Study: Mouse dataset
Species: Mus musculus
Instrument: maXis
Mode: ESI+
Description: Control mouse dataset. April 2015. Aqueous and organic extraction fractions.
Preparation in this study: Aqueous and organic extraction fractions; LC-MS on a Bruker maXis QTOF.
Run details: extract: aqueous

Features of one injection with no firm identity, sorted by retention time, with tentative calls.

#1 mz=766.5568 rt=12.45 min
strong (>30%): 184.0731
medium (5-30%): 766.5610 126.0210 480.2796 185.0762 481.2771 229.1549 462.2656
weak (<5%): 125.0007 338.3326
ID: Ion formula probably C40H81NO10P+.
Peak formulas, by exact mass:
  766.5610 C40H81NO10P+ (precursor)
  184.0731 C5H15NO4P+
  125.0007 C2H6O4P+

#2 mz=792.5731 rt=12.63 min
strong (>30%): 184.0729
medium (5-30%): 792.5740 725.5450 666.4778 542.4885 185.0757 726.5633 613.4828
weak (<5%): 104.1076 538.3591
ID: Ion formula probably C42H83NO10P+. Class: Glycerophospholipids.
Peak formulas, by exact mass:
  792.5740 C42H83NO10P+ (precursor)
  726.5633 C38H81NO9P+ (C4H2O lost)
  184.0729 C5H15NO4P+

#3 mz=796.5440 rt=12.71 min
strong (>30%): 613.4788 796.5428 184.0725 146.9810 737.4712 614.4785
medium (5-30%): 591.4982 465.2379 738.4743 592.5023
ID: Likely the lipid PC 34:2;O (C42H80NO9P, [M+Na]+).
Peak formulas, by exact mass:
  796.5428 C42H80NNaO9P+ (precursor)
  737.4712 C39H71NaO9P+ (C3H9N lost)
  465.2379 C23H39NaO6P+
  146.9810 C2H5NaO4P+

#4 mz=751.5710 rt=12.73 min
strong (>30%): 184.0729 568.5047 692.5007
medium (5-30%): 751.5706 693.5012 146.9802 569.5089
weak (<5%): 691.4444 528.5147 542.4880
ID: Ion formula probably C41H81N2NaO6P+.
Peak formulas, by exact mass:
  751.5706 C41H81N2NaO6P+ (precursor)
  692.5007 C38H72NNaO6P+ (C3H9N lost)
  528.5147 C36H66NO+

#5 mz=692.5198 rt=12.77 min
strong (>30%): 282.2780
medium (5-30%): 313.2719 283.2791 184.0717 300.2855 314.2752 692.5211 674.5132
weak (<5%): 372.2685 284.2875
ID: [M+H]+ of C37H74NO8P; a weak lead is LNAPE 16:0/N-16:0, CCCCCCCCCCCCCCCC(=O)NCCOP(=O)(O)OCC(O)COC(=O)CCCCCCCCCCCCCCC or something close to it. Class: Glycerophospholipids.
Possible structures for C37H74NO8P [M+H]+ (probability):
  0.55 LNAPE 16:0/N-16:0, CCCCCCCCCCCCCCCC(=O)NCCOP(=O)(O)OCC(O)COC(=O)CCCCCCCCCCCCCCC
  0.05 CCCCCCCCCCCCCCCC(=O)NCCOP(=O)(O)OCC(COCCCCCCCCCCC(C)C)OC(=O)CC
  0.04 CCCCCCCCCCCCCCCC(=O)NCCOP(=O)(O)OCC(COCCCCCCCCCCCCCC)OC(C)=O
  0.36 other
Peak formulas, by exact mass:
  692.5211 C37H75NO8P+ (precursor)
  674.5132 C37H73NO7P+ (H2O lost)
  372.2685 C27H34N+
  313.2719 C19H37O3+
  282.2780 C18H36NO+
  184.0717 C5H15NO4P+

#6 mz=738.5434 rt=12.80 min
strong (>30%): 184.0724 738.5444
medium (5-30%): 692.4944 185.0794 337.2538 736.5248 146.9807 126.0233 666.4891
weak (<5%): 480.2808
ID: Likely the lipid PC O-34:5 (C42H76NO7P, [M+H]+).
Peak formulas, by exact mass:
  738.5444 C42H77NO7P+ (precursor)
  692.4944 C40H71NO6P+ (C2H6O lost)
  666.4891 C38H69NO6P+ (C4H8O lost)
  480.2808 C26H43NO5P+
  337.2538 C24H33O+
  185.0794 C9H13O4+
  184.0724 C5H15NO4P+

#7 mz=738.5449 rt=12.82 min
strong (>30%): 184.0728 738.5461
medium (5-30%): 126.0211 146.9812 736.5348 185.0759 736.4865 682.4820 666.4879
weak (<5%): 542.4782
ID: C42H77NO7P+; most likely C42H76NO7P as [M+H]+. No structure assigned.
Peak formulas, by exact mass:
  738.5461 C42H77NO7P+ (precursor)
  682.4820 C38H69NO7P+ (C4H8 lost)
  666.4879 C38H69NO6P+ (C4H8O lost)
  184.0728 C5H15NO4P+

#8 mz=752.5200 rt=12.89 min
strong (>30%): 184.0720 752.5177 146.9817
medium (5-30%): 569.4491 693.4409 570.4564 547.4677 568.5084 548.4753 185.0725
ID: Ion formula probably C42H75NO8P+.
Peak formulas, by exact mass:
  752.5177 C42H75NO8P+ (precursor)
  693.4409 C39H66O8P+ (C3H9N lost)
  568.5084 C38H66NO2+
  547.4677 C35H63O4+
  184.0720 C5H15NO4P+

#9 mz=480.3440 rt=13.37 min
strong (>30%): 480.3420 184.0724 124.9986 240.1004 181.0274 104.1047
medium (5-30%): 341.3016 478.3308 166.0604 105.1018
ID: C24H51NO6P+; most likely C24H50NO6P as [M+H]+. No structure assigned.

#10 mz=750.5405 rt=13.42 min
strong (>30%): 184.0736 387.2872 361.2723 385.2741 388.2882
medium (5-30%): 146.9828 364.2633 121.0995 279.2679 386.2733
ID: Ion formula probably C43H77NO7P+.
Peak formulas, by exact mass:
  387.2872 C25H39O3+
  385.2741 C25H37O3+
  364.2633 C25H34NO+
  361.2723 C23H37O3+
  279.2679 C19H35O+
  146.9828 C4H4O4P+
  121.0995 C9H13+

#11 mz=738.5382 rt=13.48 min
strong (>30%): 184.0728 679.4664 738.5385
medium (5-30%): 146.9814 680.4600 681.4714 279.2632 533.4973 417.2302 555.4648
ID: Tentatively the lipid PC O-34:5 (C42H76NO7P, [M+H]+). This scan alone may not settle the call.
Peak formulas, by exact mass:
  738.5385 C42H77NO7P+ (precursor)
  680.4600 C38H67NO7P+ (C4H10 lost)
  679.4664 C39H68O7P+ (C3H9N lost)
  184.0728 C5H15NO4P+

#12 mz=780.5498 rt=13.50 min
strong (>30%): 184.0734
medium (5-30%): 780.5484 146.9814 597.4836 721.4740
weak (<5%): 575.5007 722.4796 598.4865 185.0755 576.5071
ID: Ion formula probably C42H80NNaO8P+.
Peak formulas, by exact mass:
  780.5484 C42H80NNaO8P+ (precursor)
  721.4740 C39H71NaO8P+ (C3H9N lost)
  146.9814 C2H5NaO4P+

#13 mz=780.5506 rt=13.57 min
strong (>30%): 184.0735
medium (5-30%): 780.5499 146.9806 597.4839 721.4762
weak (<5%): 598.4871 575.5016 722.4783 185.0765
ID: Ion formula probably C42H80NNaO8P+. Class: Glycerophospholipids.
Peak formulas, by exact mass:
  780.5499 C42H80NNaO8P+ (precursor)
  721.4762 C39H71NaO8P+ (C3H9N lost)
  146.9806 C2H5NaO4P+

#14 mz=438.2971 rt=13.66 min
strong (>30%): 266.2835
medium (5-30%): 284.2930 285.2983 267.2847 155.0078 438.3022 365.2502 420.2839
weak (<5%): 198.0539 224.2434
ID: Likely the lipid LPE O-16:1 (C21H44NO6P, [M+H]+).
Peak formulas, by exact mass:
  420.2839 C21H43NO5P+ (H2O lost)
  284.2930 C18H38NO+
  266.2835 C18H36N+

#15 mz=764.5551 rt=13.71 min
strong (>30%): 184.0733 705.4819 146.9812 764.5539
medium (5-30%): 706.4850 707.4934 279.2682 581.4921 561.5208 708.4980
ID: Ion formula probably C42H80NNaO7P+.
Peak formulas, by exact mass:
  764.5539 C42H80NNaO7P+ (precursor)
  707.4934 C39H73NaO7P+ (C3H7N lost)
  705.4819 C39H71NaO7P+ (C3H9N lost)
  279.2682 C19H35O+
  146.9812 C2H5NaO4P+

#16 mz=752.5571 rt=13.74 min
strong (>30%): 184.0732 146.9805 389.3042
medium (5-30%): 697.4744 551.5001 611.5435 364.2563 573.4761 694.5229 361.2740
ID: Ion formula probably C43H79NO7P+.
Peak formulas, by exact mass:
  551.5001 C35H67O4+
  389.3042 C25H41O3+
  364.2563 C18H39NO4P+
  361.2740 C23H37O3+

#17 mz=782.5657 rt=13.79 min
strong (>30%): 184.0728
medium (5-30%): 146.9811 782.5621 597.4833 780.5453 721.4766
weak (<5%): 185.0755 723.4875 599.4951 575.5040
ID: Ion formula probably C44H81NO8P+.
Peak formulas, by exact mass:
  782.5621 C44H81NO8P+ (precursor)
  723.4875 C41H72O8P+ (C3H9N lost)
  184.0728 C5H15NO4P+

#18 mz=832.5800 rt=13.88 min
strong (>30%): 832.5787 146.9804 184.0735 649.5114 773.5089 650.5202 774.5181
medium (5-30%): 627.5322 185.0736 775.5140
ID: Ion formula probably C46H84NNaO8P+.
Peak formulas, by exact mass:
  832.5787 C46H84NNaO8P+ (precursor)
  773.5089 C43H75NaO8P+ (C3H9N lost)
  146.9804 C2H5NaO4P+

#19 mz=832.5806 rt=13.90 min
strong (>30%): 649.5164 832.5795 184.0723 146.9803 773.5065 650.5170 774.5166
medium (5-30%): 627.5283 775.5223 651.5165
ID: Ion formula probably C46H84NNaO8P+.
Peak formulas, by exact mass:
  832.5795 C46H84NNaO8P+ (precursor)
  775.5223 C43H77NaO8P+ (C3H7N lost)
  773.5065 C43H75NaO8P+ (C3H9N lost)
  146.9803 C2H5NaO4P+

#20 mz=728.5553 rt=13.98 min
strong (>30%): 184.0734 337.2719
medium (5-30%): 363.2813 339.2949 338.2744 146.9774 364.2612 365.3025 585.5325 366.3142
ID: Ion formula probably C41H79NO7P+.
Peak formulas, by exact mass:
  585.5325 C36H74O3P+
  365.3025 C23H41O3+
  337.2719 C21H37O3+

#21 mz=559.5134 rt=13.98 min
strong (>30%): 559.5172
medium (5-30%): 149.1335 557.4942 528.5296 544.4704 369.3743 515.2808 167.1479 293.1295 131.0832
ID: The ion is C34H68N2NaO2+. Another ion of the same compound would help confirm this.

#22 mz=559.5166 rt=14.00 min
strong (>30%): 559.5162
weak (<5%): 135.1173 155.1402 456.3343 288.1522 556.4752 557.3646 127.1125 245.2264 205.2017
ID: Ion formula probably C34H68N2NaO2+. Another ion of the same compound would help confirm this.

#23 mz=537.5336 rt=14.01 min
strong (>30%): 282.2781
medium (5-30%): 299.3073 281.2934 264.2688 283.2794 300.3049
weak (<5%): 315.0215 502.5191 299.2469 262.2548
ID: Ion formula probably C34H69N2O2+. This scan alone may not settle the call.
Possible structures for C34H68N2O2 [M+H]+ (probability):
  0.11 N-[2-(hexadecanoylamino)ethyl]hexadecanamide, CCCCCCCCCCCCCCCC(=O)NCCNC(=O)CCCCCCCCCCCCCCC
  0.89 other
Peak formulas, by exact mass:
  282.2781 C18H36NO+
  281.2934 C18H37N2+
  264.2688 C18H34N+

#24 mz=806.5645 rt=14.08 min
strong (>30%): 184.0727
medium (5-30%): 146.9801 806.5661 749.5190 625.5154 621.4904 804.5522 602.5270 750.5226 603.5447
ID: C46H81NO8P+; most likely C46H80NO8P as [M+H]+. No structure assigned.
Peak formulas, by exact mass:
  806.5661 C46H81NO8P+ (precursor)
  621.4904 C41H65O4+
  184.0727 C5H15NO4P+

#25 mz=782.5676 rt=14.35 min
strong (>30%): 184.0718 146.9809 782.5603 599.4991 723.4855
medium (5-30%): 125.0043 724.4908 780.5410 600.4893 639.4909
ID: Likely the lipid PC 36:4 (C44H80NO8P, [M+H]+).
Peak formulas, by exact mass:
  782.5603 C44H81NO8P+ (precursor)
  724.4908 C40H71NO8P+ (C4H10 lost)
  599.4991 C39H67O4+
  184.0718 C5H15NO4P+

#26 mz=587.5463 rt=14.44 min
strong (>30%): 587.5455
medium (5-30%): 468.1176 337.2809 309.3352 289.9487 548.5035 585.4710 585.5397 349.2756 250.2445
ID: Ion formula probably C36H72N2NaO2+. Another ion of the same compound would help confirm this.

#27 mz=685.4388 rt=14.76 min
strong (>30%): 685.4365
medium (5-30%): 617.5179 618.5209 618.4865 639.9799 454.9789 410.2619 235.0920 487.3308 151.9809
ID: The ion is C42H63NaO4P+. Another ion of the same compound would help confirm this.

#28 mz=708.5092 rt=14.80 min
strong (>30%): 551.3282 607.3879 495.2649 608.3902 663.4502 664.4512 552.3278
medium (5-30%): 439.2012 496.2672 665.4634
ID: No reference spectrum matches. Formula candidates: C37H76NO7P2+, score 0.13. Neutral losses: C2H7N to 663.4502.

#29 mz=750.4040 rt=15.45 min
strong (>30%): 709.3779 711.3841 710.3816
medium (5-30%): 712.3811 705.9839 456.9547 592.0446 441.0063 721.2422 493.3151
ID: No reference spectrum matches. Formula candidates: C39H60NO13+, score 0.13.

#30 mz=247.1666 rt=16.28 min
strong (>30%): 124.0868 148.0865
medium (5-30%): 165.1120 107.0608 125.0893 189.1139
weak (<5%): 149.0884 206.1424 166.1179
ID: Ion formula probably C12H19N6+.
Peak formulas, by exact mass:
  189.1139 C10H13N4+ (C2H6N2 lost)
  165.1120 C8H13N4+ (C4H6N2 lost)
  148.0865 C8H10N3+ (C4H9N3 lost)
  124.0868 C6H10N3+
  107.0608 C6H7N2+

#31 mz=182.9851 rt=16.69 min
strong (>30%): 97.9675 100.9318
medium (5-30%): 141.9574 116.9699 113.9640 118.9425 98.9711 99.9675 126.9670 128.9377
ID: Likely inorganic or metal-containing ion.

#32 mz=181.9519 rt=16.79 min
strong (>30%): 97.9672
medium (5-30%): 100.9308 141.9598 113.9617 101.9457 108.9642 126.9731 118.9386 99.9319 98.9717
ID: Likely inorganic or metal-containing ion.
